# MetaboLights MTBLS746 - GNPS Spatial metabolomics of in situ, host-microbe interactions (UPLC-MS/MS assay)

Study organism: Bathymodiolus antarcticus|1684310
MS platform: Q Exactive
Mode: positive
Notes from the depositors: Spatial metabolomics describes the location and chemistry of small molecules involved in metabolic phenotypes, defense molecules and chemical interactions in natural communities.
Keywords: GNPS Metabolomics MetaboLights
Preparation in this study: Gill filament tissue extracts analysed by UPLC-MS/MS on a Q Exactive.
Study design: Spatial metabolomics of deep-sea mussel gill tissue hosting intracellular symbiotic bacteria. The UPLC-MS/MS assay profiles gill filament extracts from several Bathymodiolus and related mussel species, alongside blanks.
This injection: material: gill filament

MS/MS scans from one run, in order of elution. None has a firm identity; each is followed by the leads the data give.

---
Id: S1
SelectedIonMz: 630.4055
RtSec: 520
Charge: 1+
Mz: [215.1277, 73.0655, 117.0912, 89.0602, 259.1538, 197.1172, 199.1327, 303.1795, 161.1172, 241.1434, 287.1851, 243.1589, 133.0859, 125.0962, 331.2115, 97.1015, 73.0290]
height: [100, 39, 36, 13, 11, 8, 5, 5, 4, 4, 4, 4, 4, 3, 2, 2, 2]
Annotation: Best ion formula, uncertain: C29H60NO13+. The call may need more than this one scan.
Assigned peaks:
  241.1434 C13H21O4+
  215.1277 C11H19O4+
  199.1327 C11H19O3+
  197.1172 C11H17O3+
  161.1172 C8H17O3+
  117.0912 C6H13O2+
  89.0602 C4H9O2+
  73.0655 C4H9O+

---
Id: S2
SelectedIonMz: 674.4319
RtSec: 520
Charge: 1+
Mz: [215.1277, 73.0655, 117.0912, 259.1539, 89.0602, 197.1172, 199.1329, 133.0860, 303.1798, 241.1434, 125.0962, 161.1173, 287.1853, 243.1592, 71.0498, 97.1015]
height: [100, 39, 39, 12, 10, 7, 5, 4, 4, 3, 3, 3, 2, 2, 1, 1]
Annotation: Formula candidates: C31H64NO14+ (score 0.55, explains 96%). If right, neutral C31H60O14, [M+NH4]+. Assuming C31H64NO14+: fragments: 259.1539 C13H23O5+, 215.1277 C11H19O4+, 199.1329 C11H19O3+, 197.1172 C11H17O3+, 133.0860 C6H13O3+, 117.0912 C6H13O2+, 89.0602 C4H9O2+, 73.0655 C4H9O+. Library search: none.

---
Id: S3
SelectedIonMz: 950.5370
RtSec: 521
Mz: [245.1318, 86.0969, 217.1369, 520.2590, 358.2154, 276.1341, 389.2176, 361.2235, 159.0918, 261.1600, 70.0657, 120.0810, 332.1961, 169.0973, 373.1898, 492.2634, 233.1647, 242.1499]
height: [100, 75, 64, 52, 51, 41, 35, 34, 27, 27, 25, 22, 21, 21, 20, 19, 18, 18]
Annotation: By mass alone: 169.0973 C8H13N2O2+, 159.0918 C10H11N2+, 120.0810 C8H10N+, 86.0969 C5H12N+, 70.0657 C4H8N+. No formula scored well. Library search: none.

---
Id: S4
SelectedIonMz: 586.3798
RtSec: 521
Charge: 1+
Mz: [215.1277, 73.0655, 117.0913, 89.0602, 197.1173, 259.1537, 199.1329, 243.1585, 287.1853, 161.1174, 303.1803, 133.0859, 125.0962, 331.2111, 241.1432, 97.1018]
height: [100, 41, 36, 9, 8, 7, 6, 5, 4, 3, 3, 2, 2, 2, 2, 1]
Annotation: Best ion formula, uncertain: C27H56NO12+.
Assigned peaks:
  215.1277 C11H19O4+
  199.1329 C11H19O3+
  197.1173 C11H17O3+
  117.0913 C6H13O2+
  89.0602 C4H9O2+
  73.0655 C4H9O+

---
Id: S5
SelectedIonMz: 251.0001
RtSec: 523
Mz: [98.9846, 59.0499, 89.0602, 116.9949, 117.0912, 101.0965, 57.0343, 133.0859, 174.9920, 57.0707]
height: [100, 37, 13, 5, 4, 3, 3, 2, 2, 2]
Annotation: No formula scored well. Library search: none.

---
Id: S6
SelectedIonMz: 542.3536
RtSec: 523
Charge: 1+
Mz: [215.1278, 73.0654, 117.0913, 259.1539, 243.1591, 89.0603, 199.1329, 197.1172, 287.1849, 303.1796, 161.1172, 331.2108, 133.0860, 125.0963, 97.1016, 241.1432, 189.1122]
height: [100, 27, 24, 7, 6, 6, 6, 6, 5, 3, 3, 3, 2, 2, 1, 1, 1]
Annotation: By mass alone: 117.0913 C6H13O2+, 89.0603 C4H9O2+, 73.0654 C4H9O+. No formula scored well. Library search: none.

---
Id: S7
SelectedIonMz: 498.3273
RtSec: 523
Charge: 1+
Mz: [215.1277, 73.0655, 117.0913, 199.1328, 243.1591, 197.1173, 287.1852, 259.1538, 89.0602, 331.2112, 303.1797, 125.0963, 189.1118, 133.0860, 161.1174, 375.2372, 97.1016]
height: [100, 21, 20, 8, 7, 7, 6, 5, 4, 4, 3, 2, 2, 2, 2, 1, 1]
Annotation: By mass alone: 117.0913 C6H13O2+, 73.0655 C4H9O+. No formula scored well. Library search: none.

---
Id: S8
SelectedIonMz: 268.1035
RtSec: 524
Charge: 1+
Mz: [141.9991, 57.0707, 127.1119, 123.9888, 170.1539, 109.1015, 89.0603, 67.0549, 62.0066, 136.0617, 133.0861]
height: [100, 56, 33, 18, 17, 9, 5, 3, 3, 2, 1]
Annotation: No formula scored well. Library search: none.

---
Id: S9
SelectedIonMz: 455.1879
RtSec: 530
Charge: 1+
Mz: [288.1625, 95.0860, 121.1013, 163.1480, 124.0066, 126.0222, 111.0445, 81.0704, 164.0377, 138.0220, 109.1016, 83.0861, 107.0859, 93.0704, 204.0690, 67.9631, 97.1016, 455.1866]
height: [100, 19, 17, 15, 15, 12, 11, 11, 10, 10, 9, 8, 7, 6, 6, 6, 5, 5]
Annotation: By mass alone: 163.1480 C12H19+, 121.1013 C9H13+, 111.0445 C6H7O2+, 109.1016 C8H13+, 107.0859 C8H11+, 97.1016 C7H13+, 95.0860 C7H11+, 93.0704 C7H9+, 83.0861 C6H11+, 81.0704 C6H9+. No formula scored well. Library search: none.

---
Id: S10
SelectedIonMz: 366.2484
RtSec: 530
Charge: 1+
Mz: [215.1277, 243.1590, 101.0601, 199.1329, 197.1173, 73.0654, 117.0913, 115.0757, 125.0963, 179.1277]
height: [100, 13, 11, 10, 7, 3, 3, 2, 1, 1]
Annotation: By mass alone: 101.0601 C5H9O2+. Formula candidates: C17H36NO7+ (score 0.21, explains 54%). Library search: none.

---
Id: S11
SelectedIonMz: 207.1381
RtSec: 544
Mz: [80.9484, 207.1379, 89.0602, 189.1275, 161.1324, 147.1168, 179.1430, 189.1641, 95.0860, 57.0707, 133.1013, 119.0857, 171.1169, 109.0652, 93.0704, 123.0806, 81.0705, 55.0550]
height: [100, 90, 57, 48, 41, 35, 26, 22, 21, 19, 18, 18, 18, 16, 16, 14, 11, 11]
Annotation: Composition C13H19O2+; not identified further.
Assigned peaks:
  207.1379 precursor
  189.1275 C13H17O+ (H2O lost)
  179.1430 C12H19O+ (CO lost)
  171.1169 C13H15+ (2 H2O lost)
  161.1324 C12H17+ (CH2O2 lost)
  147.1168 C11H15+ (C2H4O2 lost)
  133.1013 C10H13+ (C3H6O2 lost)
  123.0806 C8H11O+ (C5H8O lost)
  119.0857 C9H11+ (C4H8O2 lost)
  109.0652 C7H9O+ (C6H10O lost)
  95.0860 C7H11+
  93.0704 C7H9+
  81.0705 C6H9+
  57.0707 C4H9+
  55.0550 C4H7+

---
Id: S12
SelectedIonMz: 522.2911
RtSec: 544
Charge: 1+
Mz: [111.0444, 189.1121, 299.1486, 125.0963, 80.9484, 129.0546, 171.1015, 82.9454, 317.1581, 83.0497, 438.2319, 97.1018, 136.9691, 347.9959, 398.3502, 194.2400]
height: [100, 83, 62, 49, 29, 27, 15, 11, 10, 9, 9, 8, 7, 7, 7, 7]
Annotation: Best ion formula, uncertain: C24H44NO11+.
Assigned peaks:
  189.1121 C9H17O4+
  171.1015 C9H15O3+
  129.0546 C6H9O3+
  125.0963 C8H13O+
  111.0444 C6H7O2+
  97.1018 C7H13+
  83.0497 C5H7O+

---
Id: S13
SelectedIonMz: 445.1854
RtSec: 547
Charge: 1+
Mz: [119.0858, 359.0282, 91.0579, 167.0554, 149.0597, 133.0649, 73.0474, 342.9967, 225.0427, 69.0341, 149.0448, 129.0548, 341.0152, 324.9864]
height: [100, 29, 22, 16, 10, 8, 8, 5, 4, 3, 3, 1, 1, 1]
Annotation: Best ion formula, uncertain: C24H29O8+.
Assigned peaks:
  167.0554 C5H11O6+
  149.0597 C9H9O2+
  133.0649 C9H9O+
  119.0858 C9H11+

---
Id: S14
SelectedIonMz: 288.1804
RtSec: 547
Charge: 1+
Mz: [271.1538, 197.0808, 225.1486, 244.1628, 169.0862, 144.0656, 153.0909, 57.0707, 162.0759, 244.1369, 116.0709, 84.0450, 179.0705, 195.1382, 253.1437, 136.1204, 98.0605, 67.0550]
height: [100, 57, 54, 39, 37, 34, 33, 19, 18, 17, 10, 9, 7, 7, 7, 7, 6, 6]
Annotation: Losses from the precursor: NH3 to 271.1538. Formula candidates: C14H26NO5+ (score 0.89, explains 69%). Assuming C14H26NO5+: fragments: 271.1538 C14H23O5+, 253.1437 C14H21O4+, 225.1486 C13H21O3+, 195.1382 C12H19O2+, 169.0862 C9H13O3+, 162.0759 C6H12NO4+, 153.0909 C9H13O2+, 67.0550 C5H7+, 57.0707 C4H9+. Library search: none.

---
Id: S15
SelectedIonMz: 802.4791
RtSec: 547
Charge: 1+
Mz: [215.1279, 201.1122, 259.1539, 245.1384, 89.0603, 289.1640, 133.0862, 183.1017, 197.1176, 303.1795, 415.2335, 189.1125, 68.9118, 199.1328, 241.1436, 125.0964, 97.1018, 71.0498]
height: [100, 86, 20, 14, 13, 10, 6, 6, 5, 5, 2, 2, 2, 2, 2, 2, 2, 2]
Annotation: Ion C37H72NO17+, likely [M+NH4]+ of C37H68O17; structure open. Class: Carboxylic acids and derivatives.
Possible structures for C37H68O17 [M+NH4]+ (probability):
  O=C(O)CCCCCCCC(=O)OCCOCCOCCOCCOCCOCCOCCOCCOCCOCCOC(=O)CCCCCCC(=O)O (in silico) 0.20
  other 0.80
Assigned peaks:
  259.1539 C13H23O5+
  245.1384 C12H21O5+
  215.1279 C11H19O4+
  201.1122 C10H17O4+
  197.1176 C11H17O3+
  183.1017 C10H15O3+
  133.0862 C6H13O3+
  89.0603 C4H9O2+

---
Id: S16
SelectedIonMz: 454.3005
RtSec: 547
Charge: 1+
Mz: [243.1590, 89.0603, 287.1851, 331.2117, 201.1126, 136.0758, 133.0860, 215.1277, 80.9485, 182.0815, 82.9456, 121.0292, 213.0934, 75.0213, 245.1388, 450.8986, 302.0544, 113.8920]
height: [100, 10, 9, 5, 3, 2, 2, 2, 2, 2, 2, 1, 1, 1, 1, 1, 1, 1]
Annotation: Formula candidates: C21H44NO9+ (score 0.59, explains 59%). If right, neutral C21H40O9, [M+NH4]+. Assuming C21H44NO9+: main product ions: 243.1590 C13H23O4+, 89.0603 C4H9O2+. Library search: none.

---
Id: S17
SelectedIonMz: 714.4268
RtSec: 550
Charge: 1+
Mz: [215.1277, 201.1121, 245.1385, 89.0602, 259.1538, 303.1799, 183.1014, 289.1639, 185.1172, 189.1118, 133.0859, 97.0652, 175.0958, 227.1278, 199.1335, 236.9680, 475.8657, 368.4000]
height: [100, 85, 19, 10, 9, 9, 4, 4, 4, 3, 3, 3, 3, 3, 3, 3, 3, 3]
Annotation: Ion C33H64NO15+, likely [M+NH4]+ of C33H60O15; structure open. Class: Carboxylic acids and derivatives.
Possible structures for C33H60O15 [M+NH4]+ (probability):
  O=C(O)CCCCCCCC(=O)OCCOCCOCCOCCOCCOCCOCCOCCOC(=O)CCCCCCC(=O)O (in silico) 0.17
  other 0.83
Assigned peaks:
  259.1538 C13H23O5+
  245.1385 C12H21O5+
  215.1277 C11H19O4+
  201.1121 C10H17O4+
  183.1014 C10H15O3+
  89.0602 C4H9O2+

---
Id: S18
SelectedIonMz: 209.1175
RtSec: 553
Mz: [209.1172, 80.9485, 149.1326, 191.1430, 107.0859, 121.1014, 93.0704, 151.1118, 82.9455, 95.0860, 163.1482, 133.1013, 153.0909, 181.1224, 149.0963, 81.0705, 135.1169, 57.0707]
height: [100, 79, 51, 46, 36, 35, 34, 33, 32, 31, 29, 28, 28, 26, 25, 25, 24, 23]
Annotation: Composition C12H17O3+; not identified further.
Assigned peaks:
  209.1172 precursor
  181.1224 C11H17O2+ (CO lost)
  153.0909 C9H13O2+ (C3H4O lost)
  151.1118 C10H15O+ (C2H2O2 lost)
  149.0963 C10H13O+ (C2H4O2 lost)
  135.1169 C10H15+ (C2H2O3 lost)
  133.1013 C10H13+ (C2H4O3 lost)
  121.1014 C9H13+ (C3H4O3 lost)
  107.0859 C8H11+
  95.0860 C7H11+
  93.0704 C7H9+
  81.0705 C6H9+
  57.0707 C4H9+

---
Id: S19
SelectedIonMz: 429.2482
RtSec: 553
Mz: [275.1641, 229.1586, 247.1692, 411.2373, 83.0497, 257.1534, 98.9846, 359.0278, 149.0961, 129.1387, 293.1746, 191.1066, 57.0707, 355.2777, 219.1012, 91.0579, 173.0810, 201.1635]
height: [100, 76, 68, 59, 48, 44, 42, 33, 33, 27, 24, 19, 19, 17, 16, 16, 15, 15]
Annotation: Ion C22H37O8+, likely [M+H]+ of C22H36O8; structure open.

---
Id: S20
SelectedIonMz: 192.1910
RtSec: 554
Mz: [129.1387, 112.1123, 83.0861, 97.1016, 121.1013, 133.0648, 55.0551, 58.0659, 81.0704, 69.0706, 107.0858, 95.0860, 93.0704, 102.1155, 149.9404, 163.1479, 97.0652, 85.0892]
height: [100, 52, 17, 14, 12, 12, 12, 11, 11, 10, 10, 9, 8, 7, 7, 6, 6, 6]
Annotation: No formula scored well. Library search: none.

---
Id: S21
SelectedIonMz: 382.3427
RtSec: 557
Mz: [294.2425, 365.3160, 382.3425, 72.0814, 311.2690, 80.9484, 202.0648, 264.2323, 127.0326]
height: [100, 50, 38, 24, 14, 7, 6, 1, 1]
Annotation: Ion C22H44N3O2+, likely [M+H]+ of C22H43N3O2; structure open.

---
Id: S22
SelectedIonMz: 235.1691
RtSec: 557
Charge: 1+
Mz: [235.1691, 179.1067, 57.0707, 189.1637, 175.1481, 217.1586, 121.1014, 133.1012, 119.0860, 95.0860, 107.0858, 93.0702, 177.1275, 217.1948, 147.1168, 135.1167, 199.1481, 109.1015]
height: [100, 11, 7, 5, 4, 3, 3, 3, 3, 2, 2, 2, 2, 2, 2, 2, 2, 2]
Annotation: Ion C15H23O2+, likely [M+H]+ of C15H22O2; structure open.
Possible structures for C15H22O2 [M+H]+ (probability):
  Zizanoic acid, C=C1C2CCC(C(=O)O)C23CCC(C3)C1(C)C 0.18
  C=C1C2CCC3(C2)C(C(=O)O)CCC3C1(C)C 0.10
  other 0.72
Assigned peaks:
  235.1691 precursor
  217.1586 C15H21O+ (H2O lost)
  199.1481 C15H19+ (2 H2O lost)
  189.1637 C14H21+ (CH2O2 lost)
  179.1067 C11H15O2+ (C4H8 lost)
  177.1275 C12H17O+ (C3H6O lost)
  175.1481 C13H19+ (C2H4O2 lost)
  147.1168 C11H15+ (C4H8O2 lost)
  135.1167 C10H15+
  133.1012 C10H13+
  121.1014 C9H13+
  119.0860 C9H11+
  109.1015 C8H13+
  107.0858 C8H11+
  95.0860 C7H11+
  93.0702 C7H9+
  57.0707 C4H9+

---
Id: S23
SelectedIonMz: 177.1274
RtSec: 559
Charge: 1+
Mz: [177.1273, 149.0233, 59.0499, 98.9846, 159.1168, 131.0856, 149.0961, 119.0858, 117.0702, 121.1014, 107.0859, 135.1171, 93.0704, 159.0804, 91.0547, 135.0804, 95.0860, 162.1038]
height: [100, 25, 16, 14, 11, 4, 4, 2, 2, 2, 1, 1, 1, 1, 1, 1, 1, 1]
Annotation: Composition C12H17O+; not identified further.

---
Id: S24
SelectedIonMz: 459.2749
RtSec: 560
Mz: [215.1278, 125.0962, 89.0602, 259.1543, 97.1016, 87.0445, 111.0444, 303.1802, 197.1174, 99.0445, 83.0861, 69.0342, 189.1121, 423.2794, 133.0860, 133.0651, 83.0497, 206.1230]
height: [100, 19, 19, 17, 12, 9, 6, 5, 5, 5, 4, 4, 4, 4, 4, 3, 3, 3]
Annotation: By mass alone: 125.0962 C8H13O+, 111.0444 C6H7O2+, 99.0445 C5H7O2+, 97.1016 C7H13+, 89.0602 C4H9O2+, 87.0445 C4H7O2+. Formula candidates: C27H39O6+ (score 0.45, explains 88%). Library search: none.

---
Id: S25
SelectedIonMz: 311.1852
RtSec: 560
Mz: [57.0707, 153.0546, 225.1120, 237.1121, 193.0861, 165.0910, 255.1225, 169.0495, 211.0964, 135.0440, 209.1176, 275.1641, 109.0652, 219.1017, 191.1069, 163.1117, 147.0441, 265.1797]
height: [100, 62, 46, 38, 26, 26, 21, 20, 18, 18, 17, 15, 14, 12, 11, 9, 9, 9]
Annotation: Ion C17H27O5+, likely [M+H]+ of C17H26O5; structure open.
Assigned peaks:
  275.1641 C17H23O3+ (2 H2O lost)
  265.1797 C16H25O3+ (CH2O2 lost)
  255.1225 C13H19O5+ (C4H8 lost)
  237.1121 C13H17O4+ (C4H10O lost)
  225.1120 C12H17O4+ (C5H10O lost)
  211.0964 C11H15O4+
  209.1176 C12H17O3+
  193.0861 C11H13O3+
  191.1069 C12H15O2+
  169.0495 C8H9O4+
  165.0910 C10H13O2+
  163.1117 C11H15O+
  153.0546 C8H9O3+
  147.0441 C9H7O2+
  135.0440 C8H7O2+
  109.0652 C7H9O+
  57.0707 C4H9+
